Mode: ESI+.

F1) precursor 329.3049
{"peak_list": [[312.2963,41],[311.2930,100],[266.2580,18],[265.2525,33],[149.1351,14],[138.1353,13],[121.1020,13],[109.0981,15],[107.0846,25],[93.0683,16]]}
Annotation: Composition C20H41O3+; not identified further. Observed at 10.4 min.

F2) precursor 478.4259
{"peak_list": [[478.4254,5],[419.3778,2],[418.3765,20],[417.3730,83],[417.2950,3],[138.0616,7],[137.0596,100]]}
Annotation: Tentative formulas, best first: C30H56NO3+ (60% of fragment height). Observed at 10.5 min.

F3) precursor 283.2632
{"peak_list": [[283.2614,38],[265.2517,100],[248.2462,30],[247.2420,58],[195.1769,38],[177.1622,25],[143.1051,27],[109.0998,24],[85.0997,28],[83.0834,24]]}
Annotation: Composition C18H35O2+; not identified further. Observed at 10.5 min.

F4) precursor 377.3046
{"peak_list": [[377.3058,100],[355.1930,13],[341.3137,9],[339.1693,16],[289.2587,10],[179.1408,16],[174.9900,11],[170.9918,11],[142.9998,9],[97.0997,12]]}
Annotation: Ion formula probably C24H41O3+. Observed at 10.5 min.

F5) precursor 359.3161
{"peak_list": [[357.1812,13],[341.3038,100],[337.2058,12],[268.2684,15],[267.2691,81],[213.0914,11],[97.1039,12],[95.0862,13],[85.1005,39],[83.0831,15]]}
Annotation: A weak lead: MG 18:0, C21H42O4, [M+H]+. Estimated probability 0.58. Observed at 10.5 min.
Peak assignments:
341.3038 C21H41O3+ (H2O lost)
267.2691 C18H35O+ (C3H8O3 lost)
95.0862 C7H11+
85.1005 C6H13+

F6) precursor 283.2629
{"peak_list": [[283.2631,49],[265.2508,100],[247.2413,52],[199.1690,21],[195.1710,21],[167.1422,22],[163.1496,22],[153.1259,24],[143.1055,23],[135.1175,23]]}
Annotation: Composition C18H35O2+; not identified further. A better scan would help confirm this. Observed at 10.5 min.

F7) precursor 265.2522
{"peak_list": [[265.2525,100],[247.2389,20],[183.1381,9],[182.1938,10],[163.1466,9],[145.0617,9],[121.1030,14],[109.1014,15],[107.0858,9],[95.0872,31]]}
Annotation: Composition C18H33O+; not identified further. Observed at 10.6 min.

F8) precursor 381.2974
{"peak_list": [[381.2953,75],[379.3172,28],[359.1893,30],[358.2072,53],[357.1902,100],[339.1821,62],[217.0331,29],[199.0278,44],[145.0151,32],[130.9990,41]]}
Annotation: Composition C21H42NaO4+; not identified further. This ion alone may not settle the call. Some main peaks are unassigned, so the spectrum may be mixed. Observed at 10.6 min.

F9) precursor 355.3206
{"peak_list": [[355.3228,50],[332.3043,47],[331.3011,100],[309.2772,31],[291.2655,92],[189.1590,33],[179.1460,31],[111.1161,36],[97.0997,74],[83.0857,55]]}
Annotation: Ion formula probably C22H43O3+. Observed at 10.6 min.

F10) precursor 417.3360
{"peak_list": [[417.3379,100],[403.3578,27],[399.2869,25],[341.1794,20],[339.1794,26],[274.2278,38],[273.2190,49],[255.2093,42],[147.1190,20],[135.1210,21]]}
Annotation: Composition C27H45O3+; not identified further. Some main peaks are unassigned, so the spectrum may be mixed. Observed at 10.6 min.

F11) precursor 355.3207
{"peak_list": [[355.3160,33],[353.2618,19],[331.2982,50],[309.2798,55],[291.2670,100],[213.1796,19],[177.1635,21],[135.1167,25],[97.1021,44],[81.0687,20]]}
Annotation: Composition C22H43O3+; not identified further. Observed at 10.6 min.

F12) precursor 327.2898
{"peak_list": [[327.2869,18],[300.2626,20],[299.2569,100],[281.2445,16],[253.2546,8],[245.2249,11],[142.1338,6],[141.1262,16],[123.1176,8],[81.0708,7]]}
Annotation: Ion formula probably C20H39O3+. This ion alone may not settle the call. Estimated probability 0.74. Observed at 10.7 min.
Peak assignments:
327.2869 C20H39O3+ precursor
299.2569 C18H35O3+ (C2H4 lost)
123.1176 C9H15+
81.0708 C6H9+

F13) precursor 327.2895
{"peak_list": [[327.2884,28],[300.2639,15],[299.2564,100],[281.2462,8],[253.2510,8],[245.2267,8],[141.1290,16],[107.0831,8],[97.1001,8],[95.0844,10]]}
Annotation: Ion formula probably C20H39O3+. This ion alone may not settle the call. Observed at 10.7 min.

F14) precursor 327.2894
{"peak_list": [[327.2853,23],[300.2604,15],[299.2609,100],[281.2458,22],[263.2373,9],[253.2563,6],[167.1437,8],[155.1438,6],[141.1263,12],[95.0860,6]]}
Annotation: Ion formula probably C20H39O3+. This ion alone may not settle the call. Observed at 10.7 min.

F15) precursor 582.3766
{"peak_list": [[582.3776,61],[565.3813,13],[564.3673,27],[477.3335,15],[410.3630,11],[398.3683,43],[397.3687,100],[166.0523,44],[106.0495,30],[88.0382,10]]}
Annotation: Likely the lipid LPS 22:0 (C28H56NO9P, [M+H]+). Estimated probability 0.82. Observed at 10.7 min.
Peak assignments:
582.3776 C28H57NO9P+ precursor
564.3673 C28H55NO8P+ (H2O lost)
477.3335 C25H50O6P+
410.3630 C25H48NO3+
397.3687 C25H49O3+
106.0495 C3H8NO3+

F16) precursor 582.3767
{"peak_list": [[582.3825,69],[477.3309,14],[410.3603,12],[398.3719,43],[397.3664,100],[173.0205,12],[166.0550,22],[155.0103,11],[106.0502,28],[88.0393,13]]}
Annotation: Low-mass fragments fit 106.0502 C3H8NO3+, 88.0393 C3H6NO2+. Observed at 10.7 min.

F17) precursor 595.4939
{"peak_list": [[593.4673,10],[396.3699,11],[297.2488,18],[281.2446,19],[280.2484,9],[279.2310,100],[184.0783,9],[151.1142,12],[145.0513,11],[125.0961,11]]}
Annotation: Ion formula probably C36H67O6+. Observed at 10.7 min.
Peak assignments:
279.2310 C18H31O2+
125.0961 C8H13O+

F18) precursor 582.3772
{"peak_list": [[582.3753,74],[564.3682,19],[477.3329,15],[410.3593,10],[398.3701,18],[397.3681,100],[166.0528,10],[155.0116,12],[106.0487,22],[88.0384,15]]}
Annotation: Likely the lipid LPS 22:0 (C28H56NO9P, [M+H]+). A better scan would help confirm this. Estimated probability 0.71. Observed at 10.8 min.
Peak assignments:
582.3753 C28H57NO9P+ precursor
477.3329 C25H50O6P+
397.3681 C25H49O3+
88.0384 C3H6NO2+

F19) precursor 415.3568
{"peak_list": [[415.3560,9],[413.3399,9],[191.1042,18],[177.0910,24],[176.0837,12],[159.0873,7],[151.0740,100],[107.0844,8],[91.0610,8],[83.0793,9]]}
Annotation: Ion formula probably C28H47O2+. A better scan would help confirm this. Observed at 10.8 min.

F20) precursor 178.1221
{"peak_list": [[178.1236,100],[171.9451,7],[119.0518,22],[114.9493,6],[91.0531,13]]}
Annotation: Composition C11H16NO+; not identified further. Observed at 10.8 min.

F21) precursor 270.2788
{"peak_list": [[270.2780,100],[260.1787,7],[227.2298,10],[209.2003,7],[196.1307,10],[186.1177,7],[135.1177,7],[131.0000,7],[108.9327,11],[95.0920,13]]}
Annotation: Ion formula probably C17H36NO+. A better scan would help confirm this. Observed at 10.8 min.

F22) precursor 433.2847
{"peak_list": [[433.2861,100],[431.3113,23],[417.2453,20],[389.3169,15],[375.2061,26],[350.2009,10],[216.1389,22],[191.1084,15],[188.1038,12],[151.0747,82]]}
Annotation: Ion formula probably C28H37N2O2+. Estimated probability 0.59. Observed at 10.9 min.
Peak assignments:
375.2061 C24H27N2O2+ (C4H10 lost)
216.1389 C14H18NO+
151.0747 C9H11O2+

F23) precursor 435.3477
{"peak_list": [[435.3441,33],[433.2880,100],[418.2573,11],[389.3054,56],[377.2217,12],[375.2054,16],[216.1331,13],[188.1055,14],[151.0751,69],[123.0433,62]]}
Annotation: Ion formula probably C27H47O4+. Estimated probability 0.58. Observed at 10.9 min.
Peak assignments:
435.3441 C27H47O4+ precursor
389.3054 C25H41O3+ (C2H6O lost)
151.0751 C9H11O2+
123.0433 C7H7O2+

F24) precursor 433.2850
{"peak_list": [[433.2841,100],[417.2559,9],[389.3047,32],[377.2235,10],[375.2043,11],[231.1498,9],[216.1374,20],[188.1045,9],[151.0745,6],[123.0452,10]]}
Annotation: C28H37N2O2+; most likely C28H36N2O2 as [M+H]+. No structure assigned. Observed at 10.9 min.

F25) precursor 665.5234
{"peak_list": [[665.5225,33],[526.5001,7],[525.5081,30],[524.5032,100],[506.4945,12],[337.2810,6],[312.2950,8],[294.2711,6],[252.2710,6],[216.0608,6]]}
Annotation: C35H74N2O7P+; most likely C35H73N2O7P as [M+H]+. No structure assigned. A better scan would help confirm this. Estimated probability 0.78. Observed at 10.9 min.
Peak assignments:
665.5225 C35H74N2O7P+ precursor
524.5032 C33H66NO3+
506.4945 C33H64NO2+

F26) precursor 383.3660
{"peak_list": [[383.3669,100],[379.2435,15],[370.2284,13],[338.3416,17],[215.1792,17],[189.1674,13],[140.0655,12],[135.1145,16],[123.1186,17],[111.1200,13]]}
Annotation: Composition C28H47+; not identified further. A better scan would help confirm this. Observed at 10.9 min.

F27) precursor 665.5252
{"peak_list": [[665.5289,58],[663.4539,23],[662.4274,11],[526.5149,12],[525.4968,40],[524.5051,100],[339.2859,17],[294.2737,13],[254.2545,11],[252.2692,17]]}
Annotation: Losses from the precursor: C2H8NO4P to 524.5051. Observed at 11.0 min.

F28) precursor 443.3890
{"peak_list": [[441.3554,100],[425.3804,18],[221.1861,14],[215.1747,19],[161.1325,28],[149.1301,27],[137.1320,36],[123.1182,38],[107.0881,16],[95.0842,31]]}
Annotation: Ion formula probably C30H51O2+. Some main peaks are unassigned, so the spectrum may be mixed. Observed at 11.0 min.

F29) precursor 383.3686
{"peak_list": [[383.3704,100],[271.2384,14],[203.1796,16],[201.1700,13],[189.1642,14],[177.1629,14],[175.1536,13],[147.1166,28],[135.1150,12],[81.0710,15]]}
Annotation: Low-mass fragments fit 147.1166 C11H15+. Observed at 11.0 min.

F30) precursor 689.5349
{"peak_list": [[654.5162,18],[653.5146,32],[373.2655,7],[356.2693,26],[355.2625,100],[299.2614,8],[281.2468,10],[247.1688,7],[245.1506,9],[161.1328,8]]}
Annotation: C42H73O7+; most likely C42H72O7 as [M+H]+. No structure assigned. Likely class: Steroids and steroid derivatives. Estimated probability 0.77. Observed at 11.0 min.
Possible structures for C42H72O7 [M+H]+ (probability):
CCCCCCC(O)CC=CCCCCCCCC(=O)OC1CCC2(C)C(C1)CC(O)C1C2CC(O)C2(C)C(C(C)CCC(=O)O)CCC12 (in silico) (0.11)
other (0.89)
Peak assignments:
653.5146 C42H69O5+ (2 H2O lost)
355.2625 C24H35O2+
281.2468 C18H33O2+
247.1688 C16H23O2+
161.1328 C12H17+

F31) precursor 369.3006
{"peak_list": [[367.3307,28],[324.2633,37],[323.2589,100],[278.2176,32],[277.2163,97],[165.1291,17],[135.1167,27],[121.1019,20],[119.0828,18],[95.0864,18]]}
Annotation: Ion formula probably C22H41O4+. A better scan would help confirm this. Some main peaks are unassigned, so the spectrum may be mixed. Observed at 11.1 min.

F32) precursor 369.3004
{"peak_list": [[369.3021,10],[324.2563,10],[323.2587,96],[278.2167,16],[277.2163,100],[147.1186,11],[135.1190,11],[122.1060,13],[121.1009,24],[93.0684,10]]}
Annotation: Ion formula probably C22H41O4+. A better scan would help confirm this. Some main peaks are unassigned, so the spectrum may be mixed. Observed at 11.1 min.

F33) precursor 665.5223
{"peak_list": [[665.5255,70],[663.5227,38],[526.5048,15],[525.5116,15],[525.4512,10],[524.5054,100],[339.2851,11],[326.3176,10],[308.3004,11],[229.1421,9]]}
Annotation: C35H74N2O7P+; most likely C35H73N2O7P as [M+H]+. No structure assigned. Likely class: Organic phosphoric acids and derivatives. A better scan would help confirm this. Estimated probability 0.92. Observed at 11.1 min.
Peak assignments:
665.5255 C35H74N2O7P+ precursor
524.5054 C33H66NO3+

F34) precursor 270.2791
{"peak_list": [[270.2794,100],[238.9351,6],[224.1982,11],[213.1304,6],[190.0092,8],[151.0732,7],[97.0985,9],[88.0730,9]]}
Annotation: Ion formula probably C17H36NO+. A better scan would help confirm this. Observed at 11.1 min.

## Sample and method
Species: Mus musculus
MS platform: maXis
Data set: CalTech murine model autism study
Keywords: mouse, autism, fecal, brain, placenta, intestine
Repository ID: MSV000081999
